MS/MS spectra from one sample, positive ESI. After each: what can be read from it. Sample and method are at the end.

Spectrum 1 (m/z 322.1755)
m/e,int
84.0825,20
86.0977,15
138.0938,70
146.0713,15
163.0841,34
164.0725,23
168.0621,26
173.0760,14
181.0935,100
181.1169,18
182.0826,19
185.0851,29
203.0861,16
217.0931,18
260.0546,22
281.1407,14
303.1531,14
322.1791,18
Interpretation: Tentative composition C16H24N3O4+. This scan alone may not settle the call. Some main peaks are unassigned, so the spectrum may be mixed. RT = 2.2 min

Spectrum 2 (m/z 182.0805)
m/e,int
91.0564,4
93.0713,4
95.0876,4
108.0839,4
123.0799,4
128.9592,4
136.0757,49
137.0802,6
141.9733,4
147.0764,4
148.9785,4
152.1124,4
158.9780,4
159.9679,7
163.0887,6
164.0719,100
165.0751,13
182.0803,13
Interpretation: Tentative composition C9H12NO3+. This scan alone may not settle the call. RT = 2.1 min

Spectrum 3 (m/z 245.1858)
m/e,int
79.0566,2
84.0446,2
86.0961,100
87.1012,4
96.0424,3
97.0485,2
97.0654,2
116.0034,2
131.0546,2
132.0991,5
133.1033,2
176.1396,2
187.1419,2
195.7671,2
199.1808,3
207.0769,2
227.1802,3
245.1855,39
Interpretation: Likely formula C12H24N2O3 ([M+H]+, ion C12H25N2O3+). Likely class: Carboxylic acids and derivatives. This scan alone may not settle the call. RT = 2.2 min.
Annotated peaks: 245.1855 C12H25N2O3+ precursor; 86.0961 C5H12N+
Candidates for C12H24N2O3 [M+H]+, with the chance of each: Leucylleucine, CC(C)CC(N)C(=O)NC(CC(C)C)C(=O)O (0.09); H-Leu-Ile-OH, CCC(C)C(NC(=O)C(N)CC(C)C)C(=O)O (0.08); H-Ile-Leu-OH, CCC(C)C(N)C(=O)NC(CC(C)C)C(=O)O (0.05); not listed (0.78)

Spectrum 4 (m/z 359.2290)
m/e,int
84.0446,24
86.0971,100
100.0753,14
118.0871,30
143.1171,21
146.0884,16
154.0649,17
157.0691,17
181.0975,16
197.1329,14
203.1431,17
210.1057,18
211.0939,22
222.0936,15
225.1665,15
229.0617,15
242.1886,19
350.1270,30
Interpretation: Likely formula C16H30N4O5 ([M+H]+, ion C16H31N4O5+). This scan alone may not settle the call. RT = 2.1 min.
Annotated peaks: 211.0939 C9H13N3O3+•; 203.1431 C14H19O+; 181.0975 C9H13N2O2+; 154.0649 C11H8N+; 143.1171 C7H15N2O+; 118.0871 C5H12NO2+; 100.0753 C5H10NO+; 86.0971 C5H12N+; 84.0446 C4H6NO+

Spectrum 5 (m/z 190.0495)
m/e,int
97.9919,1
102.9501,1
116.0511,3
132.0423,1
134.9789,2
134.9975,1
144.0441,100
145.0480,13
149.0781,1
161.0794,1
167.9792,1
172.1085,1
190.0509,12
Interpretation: Likely formula C10H7NO3 ([M+H]+, ion C10H8NO3+). This scan alone may not settle the call. RT = 2.1 min.
Annotated peaks: 190.0509 C10H8NO3+ precursor; 144.0441 C9H6NO+ loss of CH2O2
Candidates for C10H7NO3 [M+H]+, with the chance of each: Kynurenic acid, O=C(O)c1cc(=O)c2ccccc2[nH]1 (0.31); not listed (0.69)

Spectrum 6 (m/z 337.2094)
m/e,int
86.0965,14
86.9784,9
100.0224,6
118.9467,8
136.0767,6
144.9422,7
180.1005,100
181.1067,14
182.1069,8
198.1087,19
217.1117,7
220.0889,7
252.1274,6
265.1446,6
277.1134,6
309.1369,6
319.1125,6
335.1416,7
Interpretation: Tentative composition C16H30N2NaO4+. This scan alone may not settle the call. RT = 2.0 min

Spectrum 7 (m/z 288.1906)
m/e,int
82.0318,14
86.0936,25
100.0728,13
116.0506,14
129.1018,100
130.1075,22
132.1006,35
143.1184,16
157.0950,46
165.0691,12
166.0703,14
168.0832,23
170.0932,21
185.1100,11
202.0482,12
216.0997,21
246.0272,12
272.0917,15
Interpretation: Tentative composition C13H26N3O4+. This scan alone may not settle the call. Some main peaks are unassigned, so the spectrum may be mixed. RT = 2.2 min

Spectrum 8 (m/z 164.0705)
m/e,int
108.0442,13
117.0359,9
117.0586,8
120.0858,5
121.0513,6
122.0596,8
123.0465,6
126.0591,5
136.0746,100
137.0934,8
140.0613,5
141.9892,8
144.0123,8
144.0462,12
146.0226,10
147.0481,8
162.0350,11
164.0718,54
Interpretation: Tentative composition C9H10NO2+. RT = 2.2 min.
Annotated peaks: 164.0718 C9H10NO2+ precursor; 136.0746 C8H10NO+ loss of CO; 122.0596 C7H8NO+ loss of C2H2O; 108.0442 C6H6NO+ loss of C3H4O
Candidates for C9H9NO2 [M+H]+, with the chance of each: 5-oxo-2,3-dihydro-1H-indolizine-7-carbaldehyde, O=Cc1cc2n(c(=O)c1)CCC2 (0.07); 7-amino-2,3-dihydro-1-benzofuran-4-carbaldehyde, Nc1ccc(C=O)c2c1OCC2 (0.03); 4-oxo-1,5,6,7-tetrahydroindole-2-carbaldehyde, O=Cc1cc2c([nH]1)CCCC2=O (0.03); not listed (0.87)

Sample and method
Species: Homo sapiens
Instrument: maXis
Study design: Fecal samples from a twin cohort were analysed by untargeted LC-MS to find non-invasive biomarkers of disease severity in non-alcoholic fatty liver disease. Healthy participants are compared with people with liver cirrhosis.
Extract: methanol-water (1:1)
Clinical group: healthy
Material: feces
Method: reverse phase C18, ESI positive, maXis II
Project: twin study
